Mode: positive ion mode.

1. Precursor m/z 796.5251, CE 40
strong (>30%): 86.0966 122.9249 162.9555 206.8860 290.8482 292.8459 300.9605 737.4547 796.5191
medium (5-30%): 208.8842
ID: Ion formula probably C42H80KNO8P+. This ion alone may not settle the call. Much of the strong signal is not assigned to this ion. The spectrum may be mixed. Eluted at 1.2 min.

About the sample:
Organism: Triticum aestivum
Acquired on: Thermo Q Exactive HF-X Orbitrap
Strain: Zhengmai 7698
Material: grain
Method: positive polarity, C18
Extract: 80% methanol
Sample: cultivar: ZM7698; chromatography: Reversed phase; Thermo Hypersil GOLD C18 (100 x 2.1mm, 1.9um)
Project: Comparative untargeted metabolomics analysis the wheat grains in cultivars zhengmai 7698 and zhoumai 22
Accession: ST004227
